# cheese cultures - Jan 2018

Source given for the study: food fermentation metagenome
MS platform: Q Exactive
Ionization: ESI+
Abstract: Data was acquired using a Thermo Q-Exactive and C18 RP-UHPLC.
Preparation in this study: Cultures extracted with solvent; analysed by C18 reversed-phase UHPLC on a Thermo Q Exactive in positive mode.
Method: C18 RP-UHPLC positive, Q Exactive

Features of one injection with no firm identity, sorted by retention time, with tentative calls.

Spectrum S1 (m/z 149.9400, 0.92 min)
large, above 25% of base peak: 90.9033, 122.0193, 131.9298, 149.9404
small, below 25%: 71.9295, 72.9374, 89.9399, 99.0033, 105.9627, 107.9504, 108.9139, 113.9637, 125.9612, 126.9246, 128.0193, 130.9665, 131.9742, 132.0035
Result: Likely inorganic or metal-containing ion.

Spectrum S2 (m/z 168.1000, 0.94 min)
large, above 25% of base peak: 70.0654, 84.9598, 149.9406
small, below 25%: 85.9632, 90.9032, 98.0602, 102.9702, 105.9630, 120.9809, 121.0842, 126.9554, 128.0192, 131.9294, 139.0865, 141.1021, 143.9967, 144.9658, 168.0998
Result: Low-mass fragments fit 139.0865 C7H11N2O+, 98.0602 C5H8NO+, 70.0654 C4H8N+.

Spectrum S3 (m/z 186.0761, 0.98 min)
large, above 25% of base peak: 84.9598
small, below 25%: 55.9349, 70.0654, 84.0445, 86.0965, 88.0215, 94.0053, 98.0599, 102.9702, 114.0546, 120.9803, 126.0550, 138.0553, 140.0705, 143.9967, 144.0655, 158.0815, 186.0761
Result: Ion formula C8H12NO4+; adduct and structure open. Some main peaks are unassigned, so the spectrum may be mixed.

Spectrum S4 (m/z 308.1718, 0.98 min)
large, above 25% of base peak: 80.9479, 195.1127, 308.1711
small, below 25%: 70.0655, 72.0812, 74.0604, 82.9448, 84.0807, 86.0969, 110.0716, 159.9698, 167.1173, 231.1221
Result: Low-mass fragments fit 86.0969 C5H12N+, 70.0655 C4H8N+.

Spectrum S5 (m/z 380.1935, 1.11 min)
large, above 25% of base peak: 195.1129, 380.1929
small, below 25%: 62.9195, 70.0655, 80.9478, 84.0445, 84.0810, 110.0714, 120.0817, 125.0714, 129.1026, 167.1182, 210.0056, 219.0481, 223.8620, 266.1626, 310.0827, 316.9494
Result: Low-mass fragments fit 167.1182 C9H15N2O+, 129.1026 C6H13N2O+, 110.0714 C5H8N3+, 84.0810 C5H10N+, 70.0655 C4H8N+.

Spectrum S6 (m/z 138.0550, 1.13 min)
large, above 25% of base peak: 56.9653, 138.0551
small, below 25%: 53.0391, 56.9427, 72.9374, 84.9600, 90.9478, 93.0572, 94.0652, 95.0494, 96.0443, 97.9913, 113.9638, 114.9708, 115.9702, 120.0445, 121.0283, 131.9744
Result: Ion formula C7H8NO2+; adduct and structure open.

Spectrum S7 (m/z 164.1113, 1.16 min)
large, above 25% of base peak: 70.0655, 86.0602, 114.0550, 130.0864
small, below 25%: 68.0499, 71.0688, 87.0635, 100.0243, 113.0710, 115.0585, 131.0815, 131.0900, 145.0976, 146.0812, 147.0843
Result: C6H15N2O3+; most likely C6H14N2O3 as [M+H]+. No structure assigned. Likely class: Carboxylic acids and derivatives. What was isolated is the M+1 isotope of that ion.

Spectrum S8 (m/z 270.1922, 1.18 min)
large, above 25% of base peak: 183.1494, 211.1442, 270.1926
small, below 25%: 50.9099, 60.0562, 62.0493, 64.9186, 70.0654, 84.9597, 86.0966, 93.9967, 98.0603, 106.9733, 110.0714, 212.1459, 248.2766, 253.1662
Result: Tentatively cyclo(L-Leu-Arg), CC(C)CC1NC(=O)C(CCCNC(=N)N)NC1=O or a related isomer (C12H23N5O2, [M+H]+). Likely class: Carboxylic acids and derivatives.
Peak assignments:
  m/z 70.0654 C4H8N+
  m/z 86.0966 C5H12N+
  m/z 98.0603 C5H8NO+
  m/z 110.0714 C5H8N3+
  m/z 183.1494 C10H19N2O+
  m/z 211.1442 C11H19N2O2+
  m/z 253.1662 C12H21N4O2+
  m/z 270.1926 C12H24N5O2+ (precursor)
Structure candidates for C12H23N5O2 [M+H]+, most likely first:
  cyclo(L-Leu-Arg), CC(C)CC1NC(=O)C(CCCNC(=N)N)NC1=O: 36%
  CCC(C)C1NC(=O)C(CCCNC(=N)N)NC1=O (in silico): 8%
  none of these: 56%

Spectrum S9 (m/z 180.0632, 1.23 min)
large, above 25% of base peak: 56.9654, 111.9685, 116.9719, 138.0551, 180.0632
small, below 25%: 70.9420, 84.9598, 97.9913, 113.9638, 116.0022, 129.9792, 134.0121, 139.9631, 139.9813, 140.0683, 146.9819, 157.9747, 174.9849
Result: Low-mass fragments fit 138.0551 C7H8NO2+.

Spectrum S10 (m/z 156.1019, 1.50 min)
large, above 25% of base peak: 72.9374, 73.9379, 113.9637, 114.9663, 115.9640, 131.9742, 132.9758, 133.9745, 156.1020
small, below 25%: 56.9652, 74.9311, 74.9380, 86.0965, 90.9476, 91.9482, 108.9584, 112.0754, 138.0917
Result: Low-mass fragments fit 138.0917 C8H12NO+, 112.0754 C6H10NO+, 86.0965 C5H12N+.

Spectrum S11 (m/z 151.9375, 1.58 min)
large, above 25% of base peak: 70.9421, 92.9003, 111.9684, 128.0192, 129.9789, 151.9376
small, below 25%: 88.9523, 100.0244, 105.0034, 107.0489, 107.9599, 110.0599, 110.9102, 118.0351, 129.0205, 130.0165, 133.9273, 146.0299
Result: Likely inorganic or metal-containing ion.

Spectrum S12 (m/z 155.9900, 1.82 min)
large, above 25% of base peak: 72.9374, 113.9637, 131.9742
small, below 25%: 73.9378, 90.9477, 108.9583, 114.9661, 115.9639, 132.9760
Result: Likely inorganic or metal-containing ion.

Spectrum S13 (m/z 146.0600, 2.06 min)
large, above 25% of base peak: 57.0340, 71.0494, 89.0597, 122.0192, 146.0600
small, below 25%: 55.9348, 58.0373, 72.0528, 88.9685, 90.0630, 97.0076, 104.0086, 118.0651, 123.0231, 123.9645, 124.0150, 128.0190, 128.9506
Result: Ion formula probably C9H8NO+.

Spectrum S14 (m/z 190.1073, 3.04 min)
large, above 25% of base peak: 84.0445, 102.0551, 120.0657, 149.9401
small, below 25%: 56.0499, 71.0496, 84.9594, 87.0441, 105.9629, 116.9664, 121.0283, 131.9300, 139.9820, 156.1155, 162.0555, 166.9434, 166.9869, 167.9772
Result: Ion formula probably C8H16NO4+. This spectrum alone may not be enough to confirm it.
Peak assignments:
  m/z 56.0499 C3H6N+
  m/z 71.0496 C4H7O+
  m/z 84.0445 C4H6NO+
  m/z 87.0441 C4H7O2+
  m/z 102.0551 C4H8NO2+
  m/z 120.0657 C4H10NO3+

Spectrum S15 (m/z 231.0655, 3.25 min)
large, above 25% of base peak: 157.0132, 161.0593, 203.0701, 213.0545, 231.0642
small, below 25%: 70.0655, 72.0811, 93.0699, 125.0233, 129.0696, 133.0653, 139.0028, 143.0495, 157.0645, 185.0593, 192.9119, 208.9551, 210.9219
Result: Precursor loses H2O to 213.0545, CO to 203.0701. Low-mass fragments fit 129.0696 C10H9+, 125.0233 C6H5O3+, 93.0699 C7H9+, 72.0811 C4H10N+, 70.0655 C4H8N+.

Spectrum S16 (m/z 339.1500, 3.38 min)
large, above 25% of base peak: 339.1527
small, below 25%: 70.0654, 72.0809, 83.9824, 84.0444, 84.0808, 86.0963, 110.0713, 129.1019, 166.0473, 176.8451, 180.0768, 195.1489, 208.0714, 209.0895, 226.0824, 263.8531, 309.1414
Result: Low-mass fragments fit 110.0713 C5H8N3+, 86.0963 C5H12N+, 84.0808 C5H10N+, 84.0444 C4H6NO+, 72.0809 C4H10N+, 70.0654 C4H8N+.

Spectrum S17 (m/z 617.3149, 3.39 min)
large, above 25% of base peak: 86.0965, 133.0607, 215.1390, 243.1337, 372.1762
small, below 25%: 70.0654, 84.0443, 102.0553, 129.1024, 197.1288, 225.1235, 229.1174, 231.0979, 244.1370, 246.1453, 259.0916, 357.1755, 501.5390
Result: Ion formula probably C26H45N6O11+.
Peak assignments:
  m/z 70.0654 C4H8N+
  m/z 84.0443 C4H6NO+
  m/z 86.0965 C5H12N+
  m/z 102.0553 C4H8NO2+
  m/z 133.0607 C4H9N2O3+
  m/z 197.1288 C10H17N2O2+
  m/z 215.1390 C10H19N2O3+
  m/z 243.1337 C11H19N2O4+
  m/z 246.1453 C10H20N3O4+
  m/z 259.0916 C10H15N2O6+
  m/z 372.1762 C16H26N3O7+

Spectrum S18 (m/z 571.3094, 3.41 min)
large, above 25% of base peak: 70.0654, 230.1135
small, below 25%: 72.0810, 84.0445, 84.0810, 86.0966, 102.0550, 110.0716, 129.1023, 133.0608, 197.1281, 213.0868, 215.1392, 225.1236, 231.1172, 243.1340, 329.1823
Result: Formula candidates: C25H43N6O9+ (100% of fragment height). Low-mass fragments fit 129.1023 C6H13N2O+, 86.0966 C5H12N+, 84.0810 C5H10N+, 72.0810 C4H10N+, 70.0654 C4H8N+.

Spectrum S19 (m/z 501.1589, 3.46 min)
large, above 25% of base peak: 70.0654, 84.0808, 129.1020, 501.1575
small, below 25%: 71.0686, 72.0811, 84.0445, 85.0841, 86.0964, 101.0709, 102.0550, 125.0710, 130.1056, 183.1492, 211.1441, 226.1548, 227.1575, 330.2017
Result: Low-mass fragments fit 129.1020 C6H13N2O+, 125.0710 C6H9N2O+, 101.0709 C4H9N2O+, 86.0964 C5H12N+, 84.0808 C5H10N+, 84.0445 C4H6NO+, 72.0811 C4H10N+, 70.0654 C4H8N+.

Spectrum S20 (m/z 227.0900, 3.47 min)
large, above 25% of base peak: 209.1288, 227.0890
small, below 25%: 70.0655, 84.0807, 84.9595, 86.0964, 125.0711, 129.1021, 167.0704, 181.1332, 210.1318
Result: Low-mass fragments fit 125.0711 C6H9N2O+, 84.0807 C5H10N+, 70.0655 C4H8N+.

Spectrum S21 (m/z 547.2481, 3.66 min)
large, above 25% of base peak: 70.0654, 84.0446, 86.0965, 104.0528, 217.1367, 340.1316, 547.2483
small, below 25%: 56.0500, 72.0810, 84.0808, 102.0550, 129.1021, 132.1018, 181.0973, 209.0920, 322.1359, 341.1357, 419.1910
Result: Formula candidates: C28H39N2O7S+ (97% of fragment height). Low-mass fragments fit 132.1018 C6H14NO2+, 129.1021 C6H13N2O+, 102.0550 C4H8NO2+, 86.0965 C5H12N+, 84.0808 C5H10N+, 84.0446 C4H6NO+, 72.0810 C4H10N+, 70.0654 C4H8N+, 56.0500 C3H6N+.

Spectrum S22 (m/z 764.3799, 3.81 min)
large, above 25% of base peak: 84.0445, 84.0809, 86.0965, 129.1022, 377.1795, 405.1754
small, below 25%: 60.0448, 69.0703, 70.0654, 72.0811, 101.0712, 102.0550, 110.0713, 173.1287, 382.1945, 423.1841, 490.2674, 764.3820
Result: Tentatively CCC(C)C(NC(=O)C(CCC(=O)O)NC(=O)CNC(=O)C1CCCN1C(=O)C(N)C(C)C)C(=O)NC(C(=O)NC(CCC(=O)O)C(=O)O)C(C)C or a related isomer (C33H55N7O12, [M+Na]+). This ion alone may not settle the call.
Peak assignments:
  m/z 60.0448 C2H6NO+
  m/z 69.0703 C5H9+
  m/z 70.0654 C4H8N+
  m/z 72.0811 C4H10N+
  m/z 84.0445 C4H6NO+
  m/z 84.0809 C5H10N+
  m/z 86.0965 C5H12N+
  m/z 101.0712 C4H9N2O+
  m/z 102.0550 C4H8NO2+
  m/z 110.0713 C5H8N3+
  m/z 129.1022 C6H13N2O+
  m/z 173.1287 C8H17N2O2+
  m/z 764.3820 C33H55N7NaO12+ (precursor)

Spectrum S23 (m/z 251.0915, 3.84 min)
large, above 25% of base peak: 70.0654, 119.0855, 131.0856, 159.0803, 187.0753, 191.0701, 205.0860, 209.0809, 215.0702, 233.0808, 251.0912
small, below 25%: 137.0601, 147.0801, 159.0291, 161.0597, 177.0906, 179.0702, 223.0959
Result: Precursor loses H2O to 233.0808, 2 H2O to 215.0702, C2H2O to 209.0809, CH2O2 to 205.0860. Low-mass fragments fit 159.0291 C6H7O5+, 137.0601 C8H9O2+, 131.0856 C10H11+, 119.0855 C9H11+, 70.0654 C4H8N+.

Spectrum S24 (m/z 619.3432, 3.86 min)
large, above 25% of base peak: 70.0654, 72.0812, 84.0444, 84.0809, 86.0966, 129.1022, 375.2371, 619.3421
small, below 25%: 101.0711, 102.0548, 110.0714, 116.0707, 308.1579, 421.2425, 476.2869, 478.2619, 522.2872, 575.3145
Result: Low-mass fragments fit 129.1022 C6H13N2O+, 116.0707 C5H10NO2+, 110.0714 C5H8N3+, 102.0548 C4H8NO2+, 101.0711 C4H9N2O+, 86.0966 C5H12N+, 84.0809 C5H10N+, 84.0444 C4H6NO+, 72.0812 C4H10N+, 70.0654 C4H8N+.

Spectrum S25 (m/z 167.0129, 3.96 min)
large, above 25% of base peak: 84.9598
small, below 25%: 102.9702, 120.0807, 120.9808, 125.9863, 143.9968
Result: Likely calcium adduct ion: CaC5H7N2O2+.
